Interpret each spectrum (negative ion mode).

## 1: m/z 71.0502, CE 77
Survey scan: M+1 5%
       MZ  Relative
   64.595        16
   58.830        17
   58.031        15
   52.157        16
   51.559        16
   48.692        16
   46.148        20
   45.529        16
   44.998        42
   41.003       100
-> Composition C4H7O-; not identified further. Some main peaks are unassigned, so the spectrum may be mixed. It comes off at 6.7 min.

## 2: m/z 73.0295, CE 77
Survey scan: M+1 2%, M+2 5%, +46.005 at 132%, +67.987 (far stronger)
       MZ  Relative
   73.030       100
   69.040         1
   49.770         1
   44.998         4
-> Composition C3H5O2-; not identified further. A better scan would help confirm this. (p = 0.98). It comes off at 6.8 min.
Chance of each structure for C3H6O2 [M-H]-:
propionate, CCC(=O)O, p=0.10
Hydroxyacetone, CC(=O)CO, p=0.04
Methyl acetate, COC(C)=O, p=0.03
not listed, p=0.83
Peak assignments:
73.030 = precursor
44.998 = CHO2-

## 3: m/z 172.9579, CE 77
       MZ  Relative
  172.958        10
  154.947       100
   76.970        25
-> Likely inorganic or metal-containing ion. (p = 0.80). It comes off at 7.0 min.

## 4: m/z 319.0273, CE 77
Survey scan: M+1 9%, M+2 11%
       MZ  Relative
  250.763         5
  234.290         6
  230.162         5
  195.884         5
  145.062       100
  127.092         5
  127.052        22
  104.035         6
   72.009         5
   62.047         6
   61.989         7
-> Low-mass fragments fit 104.035 C3H6NO3-, 72.009 C2H2NO2-. Ranked ion formulas (unconfirmed): C9H12N4O5PS- (61% of fragment height); C7H15N2O8S2- (61% of fragment height). It comes off at 6.8 min.

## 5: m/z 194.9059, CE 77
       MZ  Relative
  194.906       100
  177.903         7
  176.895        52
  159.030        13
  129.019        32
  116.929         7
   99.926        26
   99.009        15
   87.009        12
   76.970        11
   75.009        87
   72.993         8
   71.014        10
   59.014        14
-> Likely inorganic or metal-containing ion. A better scan would help confirm this. (p = 0.78) The spectrum may be mixed. It comes off at 6.9 min.

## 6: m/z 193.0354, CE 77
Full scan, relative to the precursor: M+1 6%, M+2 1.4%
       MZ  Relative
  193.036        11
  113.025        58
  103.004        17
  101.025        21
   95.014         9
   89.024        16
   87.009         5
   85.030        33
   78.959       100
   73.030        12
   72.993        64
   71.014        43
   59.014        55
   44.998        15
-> Tentatively 2,3,4,5-tetrahydroxy-6-oxohexanoic acid, O=CC(O)C(O)C(O)C(O)C(=O)O or a related isomer (C6H10O7, [M-H]-). (p = 0.61). It comes off at 7.0 min.
Chance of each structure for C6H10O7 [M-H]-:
2,3,4,5-tetrahydroxy-6-oxohexanoic acid, O=CC(O)C(O)C(O)C(O)C(=O)O, p=0.61
Glucuronic acid, O=C(O)C1OC(O)C(O)C(O)C1O, p=0.15
2,3,4-trihydroxy-3-(hydroxymethyl)-5-oxopentanoic acid, O=CC(O)C(O)(CO)C(O)C(=O)O, p=0.04
not listed, p=0.20
Peak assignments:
193.036 = precursor
113.025 = C5H5O3-
103.004 = C3H3O4-
101.025 = C4H5O3-
95.014 = C5H3O2-
89.024 = C3H5O3-
87.009 = C3H3O3-
85.030 = C4H5O2-
73.030 = C3H5O2-
72.993 = C2HO3-
71.014 = C3H3O2-
59.014 = C2H3O2-
44.998 = CHO2-

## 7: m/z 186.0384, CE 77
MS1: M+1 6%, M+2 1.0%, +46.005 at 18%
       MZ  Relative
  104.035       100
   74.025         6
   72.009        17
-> [M-H+HCOONa]- of C4H9NO3, probably threonine, CC(O)C(N)C(=O)O. This ion alone may not settle the call. (p = 0.75). It comes off at 6.9 min.
Peak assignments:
104.035 = C3H6NO3-
74.025 = C2H4NO2- glycinate
72.009 = C2H2NO2-

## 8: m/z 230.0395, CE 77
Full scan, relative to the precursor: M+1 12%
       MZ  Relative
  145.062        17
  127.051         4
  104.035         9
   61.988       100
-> Low-mass fragments fit 104.035 C3H6NO3-. It comes off at 6.9 min.

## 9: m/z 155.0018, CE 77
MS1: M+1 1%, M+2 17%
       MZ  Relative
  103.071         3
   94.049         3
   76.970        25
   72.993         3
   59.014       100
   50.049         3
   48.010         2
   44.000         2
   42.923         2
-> Likely inorganic or metal-containing ion. A better scan would help confirm this. (p = 0.78). It comes off at 7.0 min.

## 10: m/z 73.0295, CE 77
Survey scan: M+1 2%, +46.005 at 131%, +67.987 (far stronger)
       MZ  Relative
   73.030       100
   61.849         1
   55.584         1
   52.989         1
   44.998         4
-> Composition C3H5O2-; not identified further. A better scan would help confirm this. (p = 0.98). It comes off at 6.6 min.
Chance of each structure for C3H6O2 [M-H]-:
propionate, CCC(=O)O, p=0.09
Hydroxyacetone, CC(=O)CO, p=0.05
Methyl acetate, COC(C)=O, p=0.03
not listed, p=0.83
Peak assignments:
73.030 = precursor
44.998 = CHO2-

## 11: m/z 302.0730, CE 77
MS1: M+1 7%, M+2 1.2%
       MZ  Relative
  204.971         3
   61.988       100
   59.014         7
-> Low-mass fragments fit 59.014 C2H3O2-. Ranked ion formulas (unconfirmed): C8H16NO11- (76% of fragment height). It comes off at 6.7 min.

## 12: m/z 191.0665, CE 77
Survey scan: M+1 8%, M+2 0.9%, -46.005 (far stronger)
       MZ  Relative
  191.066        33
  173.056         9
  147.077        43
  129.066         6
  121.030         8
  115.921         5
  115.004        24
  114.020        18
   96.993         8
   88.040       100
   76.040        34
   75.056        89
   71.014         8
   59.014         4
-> Losses from the precursor: CO2 to 147.077. Low-mass fragments fit 115.004 C4H3O4-, 114.020 C4H4NO3-, 88.040 C3H6NO2-, 71.014 C3H3O2-. It comes off at 6.8 min.

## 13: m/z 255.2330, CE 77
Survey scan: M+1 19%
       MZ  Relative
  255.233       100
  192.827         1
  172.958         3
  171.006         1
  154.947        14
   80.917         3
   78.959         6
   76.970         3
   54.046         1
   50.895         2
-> Composition C16H31O2-; not identified further. It comes off at 7.0 min.

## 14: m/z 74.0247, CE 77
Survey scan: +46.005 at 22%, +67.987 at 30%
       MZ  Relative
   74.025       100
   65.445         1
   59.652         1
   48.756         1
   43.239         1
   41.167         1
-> Composition C2H4NO2-; not identified further. A better scan would help confirm this. It comes off at 6.9 min.

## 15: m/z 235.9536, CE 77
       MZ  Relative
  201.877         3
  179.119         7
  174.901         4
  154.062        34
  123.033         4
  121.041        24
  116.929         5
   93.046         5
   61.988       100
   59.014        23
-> Unassigned. It comes off at 7.0 min.

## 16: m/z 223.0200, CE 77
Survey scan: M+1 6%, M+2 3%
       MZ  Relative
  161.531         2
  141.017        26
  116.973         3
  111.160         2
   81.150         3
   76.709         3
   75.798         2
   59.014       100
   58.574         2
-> Probably not a sample metabolite as such: salt cluster ion, C6H9O6Na2-. (p = 0.97). It comes off at 7.0 min.

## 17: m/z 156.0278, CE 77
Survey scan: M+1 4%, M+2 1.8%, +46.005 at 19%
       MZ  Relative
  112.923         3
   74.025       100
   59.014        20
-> Ion C4H7NNaO4-, likely [M-H+HCOONa]- of C3H7NO2; structure open. This ion alone may not settle the call. (p = 0.70). It comes off at 6.6 min.
Peak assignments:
74.025 = C2H4NO2-
59.014 = C2H3O2-

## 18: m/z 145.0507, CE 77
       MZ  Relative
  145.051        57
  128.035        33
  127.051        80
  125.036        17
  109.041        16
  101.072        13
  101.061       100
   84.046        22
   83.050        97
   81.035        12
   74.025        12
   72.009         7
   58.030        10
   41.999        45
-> Composition C6H9O4-; not identified further. The spectrum may be mixed. It comes off at 6.9 min.

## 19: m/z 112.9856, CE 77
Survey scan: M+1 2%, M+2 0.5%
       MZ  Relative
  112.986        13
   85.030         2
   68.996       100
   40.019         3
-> [M-H]- of C2HF3O2, probably Trifluoroacetic acid, O=C(O)C(F)(F)F. Class: Carboxylic acids and derivatives. (p = 0.82). It comes off at 7.0 min.
Chance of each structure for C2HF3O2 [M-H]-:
Trifluoroacetic acid, O=C(O)C(F)(F)F, p=0.82
not listed, p=0.18
Peak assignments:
112.986 = precursor
68.996 = CF3-

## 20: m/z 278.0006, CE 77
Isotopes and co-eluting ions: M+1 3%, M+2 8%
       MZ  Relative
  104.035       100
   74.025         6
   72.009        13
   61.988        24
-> Ranked ion formulas (unconfirmed): C7H9N3O5PS- (79% of fragment height). Under C7H9N3O5PS-: fragment formulas: 74.025 C2H4NO2-, 72.009 C2H2NO2-. It comes off at 6.8 min.

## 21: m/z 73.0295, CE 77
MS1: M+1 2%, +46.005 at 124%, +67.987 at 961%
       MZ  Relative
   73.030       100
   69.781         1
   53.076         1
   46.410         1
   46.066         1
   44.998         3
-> Composition C3H5O2-; not identified further. It comes off at 6.9 min.

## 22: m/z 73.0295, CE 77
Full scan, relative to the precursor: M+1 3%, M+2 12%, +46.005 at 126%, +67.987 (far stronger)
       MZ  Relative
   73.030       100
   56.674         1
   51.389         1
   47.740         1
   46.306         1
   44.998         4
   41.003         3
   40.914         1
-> Composition C3H5O2-; not identified further. (p = 1.00). It comes off at 6.7 min.
Chance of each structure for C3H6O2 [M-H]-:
propionate, CCC(=O)O, p=0.28
not listed, p=0.72
Peak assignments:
73.030 = precursor
44.998 = CHO2-
41.003 = C2HO-

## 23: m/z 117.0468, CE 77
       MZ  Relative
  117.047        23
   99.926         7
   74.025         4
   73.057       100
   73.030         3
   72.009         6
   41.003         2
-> Losses from the precursor: CO2 to 73.057. It comes off at 6.7 min.

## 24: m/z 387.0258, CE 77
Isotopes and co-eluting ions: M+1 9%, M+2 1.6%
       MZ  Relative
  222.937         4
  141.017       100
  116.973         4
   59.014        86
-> Probably not a sample metabolite as such: salt cluster ion, C10H15O10Na4-. (p = 0.86). It comes off at 6.6 min.

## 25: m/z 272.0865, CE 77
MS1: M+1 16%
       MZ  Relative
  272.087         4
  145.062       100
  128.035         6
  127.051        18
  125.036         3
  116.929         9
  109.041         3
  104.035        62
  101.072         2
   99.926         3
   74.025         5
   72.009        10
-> Low-mass fragments fit 145.062 C5H9N2O3-, 128.035 C5H6NO3-, 127.051 C5H7N2O2-, 104.035 C3H6NO3-, 72.009 C2H2NO2-. It comes off at 6.8 min.

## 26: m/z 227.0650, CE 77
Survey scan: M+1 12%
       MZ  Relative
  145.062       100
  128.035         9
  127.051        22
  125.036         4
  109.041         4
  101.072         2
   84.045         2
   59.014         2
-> Low-mass fragments fit 145.062 C5H9N2O3-, 128.035 C5H6NO3-, 127.051 C5H7N2O2-. It comes off at 6.8 min.

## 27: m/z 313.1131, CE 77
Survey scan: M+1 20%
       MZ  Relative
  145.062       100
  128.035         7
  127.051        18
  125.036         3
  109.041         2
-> Ion formula probably C12H17N4O6-. (p = 0.54). It comes off at 6.8 min.
Peak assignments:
145.062 = C5H9N2O3-
128.035 = C5H6NO3-
127.051 = C5H7N2O2-

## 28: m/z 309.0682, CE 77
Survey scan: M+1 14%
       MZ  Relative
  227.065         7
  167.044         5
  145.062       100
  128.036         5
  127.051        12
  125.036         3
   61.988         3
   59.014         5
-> Low-mass fragments fit 127.051 C5H7N2O2-. Ranked ion formulas (unconfirmed): C17H10FN2O3- (71% of fragment height); C10H18N2O5PS- (71% of fragment height). It comes off at 6.8 min.

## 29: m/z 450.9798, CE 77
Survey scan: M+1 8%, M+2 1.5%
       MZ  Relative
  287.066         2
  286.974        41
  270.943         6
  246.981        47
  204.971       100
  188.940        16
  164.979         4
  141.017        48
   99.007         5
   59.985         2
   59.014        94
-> Likely inorganic or metal-containing ion. (p = 0.80). It comes off at 6.6 min.

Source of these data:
Organism: Mus musculus
Acquired on: Thermo orbitrap exploris 240
Time: 2 h
Material: differentiated brown adipocytes
Genotype: MBC knockout
Treatment: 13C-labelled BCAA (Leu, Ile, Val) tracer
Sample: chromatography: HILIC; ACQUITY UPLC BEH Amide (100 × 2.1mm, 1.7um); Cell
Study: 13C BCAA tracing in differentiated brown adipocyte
